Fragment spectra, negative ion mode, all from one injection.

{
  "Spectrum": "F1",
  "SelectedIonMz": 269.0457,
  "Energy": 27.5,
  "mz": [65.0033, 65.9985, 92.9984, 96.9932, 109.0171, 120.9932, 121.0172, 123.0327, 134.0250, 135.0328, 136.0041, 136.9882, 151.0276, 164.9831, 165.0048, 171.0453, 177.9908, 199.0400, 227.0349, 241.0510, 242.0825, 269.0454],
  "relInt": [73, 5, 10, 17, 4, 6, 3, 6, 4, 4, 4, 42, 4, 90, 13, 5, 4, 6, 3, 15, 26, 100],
  "ann": ["C4HO-", "", "", "C4HO3-", "", "", "", "", "", "", "", "", "", "", "", "C11H7O2- (loss of C4H2O3)", "", "C12H7O3- (loss of C3H2O2)", "", "C14H9O4- (loss of CO)", "", "precursor"]
}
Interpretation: The ion is C15H9O5-. Confidence 1.00.

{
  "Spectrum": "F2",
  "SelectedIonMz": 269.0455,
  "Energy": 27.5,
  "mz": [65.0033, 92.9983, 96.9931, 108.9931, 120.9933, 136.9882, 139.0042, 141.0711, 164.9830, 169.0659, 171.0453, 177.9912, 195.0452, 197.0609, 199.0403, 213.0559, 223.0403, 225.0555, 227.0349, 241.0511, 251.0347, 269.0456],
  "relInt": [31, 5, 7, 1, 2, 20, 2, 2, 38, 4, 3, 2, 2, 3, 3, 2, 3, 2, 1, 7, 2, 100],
  "ann": ["C4HO-", "", "C4HO3-", "", "", "", "", "", "", "C12H9O- (loss of C3O4)", "C11H7O2- (loss of C4H2O3)", "", "C13H7O2- (loss of C2H2O3)", "C13H9O2- (loss of C2O3)", "C12H7O3- (loss of C3H2O2)", "C13H9O3- (loss of C2O2)", "", "C14H9O3- (loss of CO2)", "", "C14H9O4- (loss of CO)", "", "precursor"]
}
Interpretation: The ion is C15H9O5-. Confidence 1.00.

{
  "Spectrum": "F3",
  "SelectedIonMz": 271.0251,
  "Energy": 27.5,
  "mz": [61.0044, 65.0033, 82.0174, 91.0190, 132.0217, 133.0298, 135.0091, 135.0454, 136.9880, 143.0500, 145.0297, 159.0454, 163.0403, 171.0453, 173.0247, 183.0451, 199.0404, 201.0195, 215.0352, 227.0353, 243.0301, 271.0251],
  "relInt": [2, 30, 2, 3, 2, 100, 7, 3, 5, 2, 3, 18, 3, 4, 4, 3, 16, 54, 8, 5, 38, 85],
  "ann": ["", "C4HO-", "", "", "", "", "", "", "", "", "", "", "", "C11H7O2- (loss of C3O4)", "", "", "C12H7O3- (loss of C2O3)", "", "C12H7O4- (loss of C2O2)", "C13H7O4- (loss of CO2)", "C13H7O5- (loss of CO)", "precursor"]
}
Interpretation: C14H7O6-; most likely C14H8O6 as [M-H]-. No structure assigned. Confidence 0.99.

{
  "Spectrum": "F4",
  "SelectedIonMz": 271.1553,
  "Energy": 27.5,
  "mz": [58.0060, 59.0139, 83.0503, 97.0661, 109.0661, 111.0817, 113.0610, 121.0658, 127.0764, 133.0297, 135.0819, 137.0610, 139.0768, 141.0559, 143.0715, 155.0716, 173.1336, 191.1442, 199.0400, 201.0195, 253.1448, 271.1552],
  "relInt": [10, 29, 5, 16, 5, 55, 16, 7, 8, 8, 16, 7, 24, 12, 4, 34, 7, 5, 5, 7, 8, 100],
  "ann": ["", "C2H3O2-", "C5H7O-", "C6H9O-", "C7H9O-", "C7H11O-", "C6H9O2-", "C8H9O-", "C7H11O2-", "C8H5O2-", "C9H11O-", "C8H9O2-", "C8H11O2-", "C7H9O3-", "C7H11O3-", "C8H11O3-", "C13H17- (loss of CH6O5)", "C13H19O- (loss of CH4O4)", "", "", "C14H21O4- (loss of H2O)", "precursor"]
}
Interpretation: A weak lead: FA 14:2;O3, C14H24O5, [M-H]-. Confidence 0.53.

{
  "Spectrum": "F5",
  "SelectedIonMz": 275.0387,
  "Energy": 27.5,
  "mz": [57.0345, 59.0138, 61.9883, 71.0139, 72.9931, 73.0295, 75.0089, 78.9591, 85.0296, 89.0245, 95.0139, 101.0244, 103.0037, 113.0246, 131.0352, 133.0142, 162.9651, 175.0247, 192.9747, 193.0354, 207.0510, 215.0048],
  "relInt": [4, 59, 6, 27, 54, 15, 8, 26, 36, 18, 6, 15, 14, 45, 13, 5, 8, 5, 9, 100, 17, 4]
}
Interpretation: Low-mass fragments fit 131.0352 C5H7O4-, 113.0246 C5H5O3-, 103.0037 C3H3O4-, 101.0244 C4H5O3-, 95.0139 C5H3O2-, 89.0245 C3H5O3-, 85.0296 C4H5O2-, 75.0089 C2H3O3-, 73.0295 C3H5O2-, 72.9931 C2HO3-, 71.0139 C3H3O2-, 59.0138 C2H3O2-. Often a marker: 113.0246 (hexuronic acid or hexose fragment), 89.0245 (lactate); isomers are possible. No formula scored well. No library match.

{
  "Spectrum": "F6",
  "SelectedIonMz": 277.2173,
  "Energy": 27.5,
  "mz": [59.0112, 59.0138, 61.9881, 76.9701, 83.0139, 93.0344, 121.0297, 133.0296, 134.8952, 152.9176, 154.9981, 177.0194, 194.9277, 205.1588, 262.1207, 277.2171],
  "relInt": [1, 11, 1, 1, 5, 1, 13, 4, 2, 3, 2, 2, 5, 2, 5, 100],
  "ann": ["", "C2H3O2-", "", "", "C4H3O2-", "C6H5O-", "C7H5O2-", "", "", "", "", "", "", "", "", "precursor"]
}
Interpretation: Ion formula probably C18H29O2-. Confidence 0.90.

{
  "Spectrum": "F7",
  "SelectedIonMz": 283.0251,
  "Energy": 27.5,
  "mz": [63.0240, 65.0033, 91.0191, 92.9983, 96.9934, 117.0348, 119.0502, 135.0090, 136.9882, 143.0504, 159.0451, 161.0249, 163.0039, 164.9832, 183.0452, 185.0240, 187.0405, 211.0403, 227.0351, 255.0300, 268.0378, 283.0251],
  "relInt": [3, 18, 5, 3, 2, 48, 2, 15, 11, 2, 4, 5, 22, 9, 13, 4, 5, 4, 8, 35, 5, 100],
  "ann": ["", "C4HO-", "", "", "", "", "", "", "", "", "", "", "", "", "C12H7O2- (loss of C3O4)", "", "", "C13H7O3- (loss of C2O3)", "C13H7O4- (loss of C2O2)", "", "", "precursor"]
}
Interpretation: C15H7O6-; most likely C15H8O6 as [M-H]-. No structure assigned. Confidence 1.00.

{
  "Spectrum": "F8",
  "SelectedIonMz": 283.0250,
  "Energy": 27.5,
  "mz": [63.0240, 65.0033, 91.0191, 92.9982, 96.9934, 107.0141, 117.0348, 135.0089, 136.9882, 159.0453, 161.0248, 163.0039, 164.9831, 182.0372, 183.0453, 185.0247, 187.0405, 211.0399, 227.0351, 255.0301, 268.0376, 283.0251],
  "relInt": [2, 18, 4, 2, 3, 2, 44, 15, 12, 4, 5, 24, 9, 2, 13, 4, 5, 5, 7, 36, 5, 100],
  "ann": ["", "C4HO-", "", "", "C4HO3-", "", "", "", "", "", "", "", "", "", "C12H7O2- (loss of C3O4)", "", "", "C13H7O3- (loss of C2O3)", "C13H7O4- (loss of C2O2)", "", "", "precursor"]
}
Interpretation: C15H7O6-; most likely C15H8O6 as [M-H]-. No structure assigned. Confidence 1.00.

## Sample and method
Species named by the depositors: Scutellaria barbata
MS platform: Q Exactive
Study: Reference metabolome of Scutellaria barbata, several tissues, redundant spectra removed
